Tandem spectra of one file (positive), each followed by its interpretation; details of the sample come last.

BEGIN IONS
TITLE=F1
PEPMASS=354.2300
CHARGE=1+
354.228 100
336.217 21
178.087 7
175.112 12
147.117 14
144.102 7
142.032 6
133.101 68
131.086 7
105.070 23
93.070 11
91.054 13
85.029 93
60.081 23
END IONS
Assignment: A weak lead: CAR 12:3;O, C19H31NO5, [M+H]+. Estimated probability 0.55. It comes off at 2.7 min.
Peak assignments: 60.081 = C3H10N+ | 85.029 = C4H5O2+ | 91.054 = C7H7+ | 93.070 = C7H9+ | 105.070 = C8H9+ | 131.086 = C10H11+ | 133.101 = C10H13+ | 144.102 = C7H14NO2+ | 147.117 = C11H15+ | 175.112 = C12H15O+ | 178.087 = C10H12NO2+ | 336.217 = C19H30NO4+ (loss of H2O) | 354.228 = C19H32NO5+ precursor

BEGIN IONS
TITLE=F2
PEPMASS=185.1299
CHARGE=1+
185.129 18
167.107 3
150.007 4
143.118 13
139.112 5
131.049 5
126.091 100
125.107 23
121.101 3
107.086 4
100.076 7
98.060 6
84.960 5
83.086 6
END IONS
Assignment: Low-mass fragments fit 143.118 C7H15N2O+, 126.091 C7H12NO+, 125.107 C7H13N2+, 98.060 C5H8NO+, 83.086 C6H11+. No confident formula. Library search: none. It comes off at 2.6 min.

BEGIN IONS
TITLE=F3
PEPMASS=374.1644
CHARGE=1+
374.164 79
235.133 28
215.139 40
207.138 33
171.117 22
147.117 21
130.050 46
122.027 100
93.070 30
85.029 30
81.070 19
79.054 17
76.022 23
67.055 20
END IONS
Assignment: Ion formula probably C17H28NO6S+. Estimated probability 0.60. It comes off at 2.5 min.
Peak assignments: 67.055 = C5H7+ | 76.022 = C2H6NS+ | 79.054 = C6H7+ | 81.070 = C6H9+ | 85.029 = C4H5O2+ | 93.070 = C7H9+ | 122.027 = C3H8NO2S+ | 130.050 = C5H8NO3+ | 147.117 = C11H15+ | 171.117 = C13H15+ | 207.138 = C13H19O2+ | 235.133 = C14H19O3+ | 374.164 = C17H28NO6S+ precursor

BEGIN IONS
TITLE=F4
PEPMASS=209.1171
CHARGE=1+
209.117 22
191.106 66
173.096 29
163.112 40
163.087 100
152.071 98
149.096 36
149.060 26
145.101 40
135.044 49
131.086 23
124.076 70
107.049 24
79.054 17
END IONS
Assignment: Likely formula C12H18O4 ([M+H-H2O]+, ion C12H17O3+). This scan alone may not settle the call. Estimated probability 0.78. It comes off at 2.5 min.
Peak assignments: 79.054 = C6H7+ | 107.049 = C7H7O+ | 131.086 = C10H11+ (loss of C2H6O3) | 135.044 = C8H7O2+ (loss of C4H10O) | 145.101 = C11H13+ (loss of CH2O2 + H2O) | 149.060 = C9H9O2+ (loss of C3H8O) | 149.096 = C10H13O+ (loss of C2H4O2) | 163.112 = C11H15O+ (loss of CH2O2) | 173.096 = C12H13O+ (loss of 2 H2O) | 191.106 = C12H15O2+ (loss of H2O) | 209.117 = C12H17O3+ precursor

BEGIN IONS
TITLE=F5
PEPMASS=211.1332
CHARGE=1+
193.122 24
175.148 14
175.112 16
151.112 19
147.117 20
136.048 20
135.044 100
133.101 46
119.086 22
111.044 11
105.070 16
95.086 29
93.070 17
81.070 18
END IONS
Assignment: Likely formula C12H18O3 ([M+H]+, ion C12H19O3+). Estimated probability 0.80. It comes off at 2.5 min.
Chance of each structure for C12H18O3 [M+H]+: Jasmonic acid, CCC=CCC1C(=O)CCC1CC(=O)O (10%) | none of these (90%)
Peak assignments: 81.070 = C6H9+ | 93.070 = C7H9+ | 95.086 = C7H11+ | 105.070 = C8H9+ | 111.044 = C6H7O2+ | 119.086 = C9H11+ (loss of C3H8O3) | 133.101 = C10H13+ (loss of C2H6O3) | 147.117 = C11H15+ (loss of CH2O2 + H2O) | 151.112 = C10H15O+ (loss of C2H4O2) | 175.112 = C12H15O+ (loss of 2 H2O) | 193.122 = C12H17O2+ (loss of H2O)

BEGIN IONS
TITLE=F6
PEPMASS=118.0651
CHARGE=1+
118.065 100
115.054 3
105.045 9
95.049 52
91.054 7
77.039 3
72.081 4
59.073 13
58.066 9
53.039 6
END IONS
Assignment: The ion is C8H8N+. It comes off at 2.6 min.

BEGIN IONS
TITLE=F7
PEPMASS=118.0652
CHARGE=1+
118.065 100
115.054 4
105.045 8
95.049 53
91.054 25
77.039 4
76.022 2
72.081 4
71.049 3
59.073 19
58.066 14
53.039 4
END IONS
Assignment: The ion is C8H8N+. It comes off at 2.5 min.

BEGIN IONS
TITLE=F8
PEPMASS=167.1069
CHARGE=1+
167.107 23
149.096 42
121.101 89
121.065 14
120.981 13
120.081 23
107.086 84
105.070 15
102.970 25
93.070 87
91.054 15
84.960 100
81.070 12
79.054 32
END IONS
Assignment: Mass differences fit H2O to 149.096, CH2O2 to 121.101, C2H6O to 121.065, C2H4O2 to 107.086. Low-mass fragments fit 149.096 C10H13O+, 121.101 C9H13+, 121.065 C8H9O+, 120.081 C8H10N+, 107.086 C8H11+, 105.070 C8H9+, 93.070 C7H9+, 91.054 C7H7+, 81.070 C6H9+, 79.054 C6H7+. Often a marker: 120.081 (phenylalanine immonium); isomers are possible. No confident formula. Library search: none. It comes off at 2.3 min.

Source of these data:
Source: Homo sapiens
Acquired on: Q Exactive
Method: C18 positive ESI, Q Exactive
Extract: methanol
Clinical group: healthy
Material: urine
Data set: Amerindians UrbanizationGradient
Tags: feces, urine, skin, urban
Repository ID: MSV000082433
